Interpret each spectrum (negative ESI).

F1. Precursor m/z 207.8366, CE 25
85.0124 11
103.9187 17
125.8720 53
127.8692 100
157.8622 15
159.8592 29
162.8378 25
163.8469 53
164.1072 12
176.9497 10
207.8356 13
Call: Likely inorganic or metal-containing ion. (p = 0.80). tR 2.1 min.

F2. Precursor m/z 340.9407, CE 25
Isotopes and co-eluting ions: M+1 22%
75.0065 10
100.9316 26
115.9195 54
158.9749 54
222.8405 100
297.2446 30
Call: Likely inorganic or metal-containing ion. (p = 0.80). tR 2.2 min.

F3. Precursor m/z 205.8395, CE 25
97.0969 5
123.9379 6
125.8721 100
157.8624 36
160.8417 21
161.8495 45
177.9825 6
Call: Likely inorganic or metal-containing ion. (p = 0.80). tR 2.2 min.

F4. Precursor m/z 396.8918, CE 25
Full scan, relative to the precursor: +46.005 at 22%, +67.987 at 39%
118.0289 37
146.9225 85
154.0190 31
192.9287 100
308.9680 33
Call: Likely inorganic or metal-containing ion. (p = 0.65). tR 2.2 min.

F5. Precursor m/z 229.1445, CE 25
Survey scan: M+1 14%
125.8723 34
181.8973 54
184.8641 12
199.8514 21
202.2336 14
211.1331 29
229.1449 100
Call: Tentative composition C12H21O4-. tR 2.2 min.

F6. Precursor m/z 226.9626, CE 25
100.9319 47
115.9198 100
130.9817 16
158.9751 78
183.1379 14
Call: Likely inorganic or metal-containing ion. (p = 0.80) The spectrum may be mixed. tR 2.2 min.

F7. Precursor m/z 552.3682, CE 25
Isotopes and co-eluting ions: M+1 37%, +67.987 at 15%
78.6153 13
97.4805 15
181.4531 13
492.3446 100 C25H51NO6P-
518.0820 15
Call: Tentative composition C27H55NO8P-. A better scan would help confirm this. (p = 0.88). tR 2.2 min.

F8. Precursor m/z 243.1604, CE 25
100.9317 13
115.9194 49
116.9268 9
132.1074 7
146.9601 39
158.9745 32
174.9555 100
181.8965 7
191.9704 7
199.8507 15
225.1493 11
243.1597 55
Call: Tentative composition C13H23O4-. Some main peaks are unassigned, so the spectrum may be mixed. The spectrum may be mixed. tR 2.2 min.

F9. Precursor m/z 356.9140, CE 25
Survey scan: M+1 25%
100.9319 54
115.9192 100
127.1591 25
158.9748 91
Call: Likely inorganic or metal-containing ion. (p = 0.80). tR 2.2 min.

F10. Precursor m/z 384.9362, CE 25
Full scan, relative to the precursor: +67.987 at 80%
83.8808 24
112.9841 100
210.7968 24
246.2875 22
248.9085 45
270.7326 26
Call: Likely inorganic or metal-containing ion. (p = 0.65). tR 2.2 min.

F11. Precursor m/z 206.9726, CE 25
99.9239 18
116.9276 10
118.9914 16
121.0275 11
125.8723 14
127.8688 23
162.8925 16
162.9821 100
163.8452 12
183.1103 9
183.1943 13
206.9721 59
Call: Likely inorganic or metal-containing ion. (p = 0.80). tR 2.2 min.

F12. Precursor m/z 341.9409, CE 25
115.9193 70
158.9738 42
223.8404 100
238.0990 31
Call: Likely inorganic or metal-containing ion. A better scan would help confirm this. (p = 0.78). tR 2.2 min.

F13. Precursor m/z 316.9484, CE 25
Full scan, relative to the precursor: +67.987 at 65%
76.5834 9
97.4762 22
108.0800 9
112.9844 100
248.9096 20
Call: Likely inorganic or metal-containing ion. A better scan would help confirm this. (p = 0.78). tR 2.2 min.

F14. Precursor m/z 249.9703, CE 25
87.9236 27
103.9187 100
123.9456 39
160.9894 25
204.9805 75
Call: Likely inorganic or metal-containing ion. (p = 0.80) The spectrum may be mixed. tR 2.3 min.

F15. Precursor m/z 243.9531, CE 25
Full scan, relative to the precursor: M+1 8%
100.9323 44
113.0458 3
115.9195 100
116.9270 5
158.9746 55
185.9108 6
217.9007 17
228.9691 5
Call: Likely inorganic or metal-containing ion. (p = 0.80). tR 2.3 min.

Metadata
MS platform: Thermo Q Exactive Orbitrap
Run type: pooled QC
Method: negative ion mode
Sample metadata: sample source: Renal cancer cells (RCC4) Factor Value[Ion; material: Renal cancer cells (RCC4); chromatography: Reversed phase; ACQUITY UPLC CSH C18 (150 x 2.1mm,1.7um)
Dataset: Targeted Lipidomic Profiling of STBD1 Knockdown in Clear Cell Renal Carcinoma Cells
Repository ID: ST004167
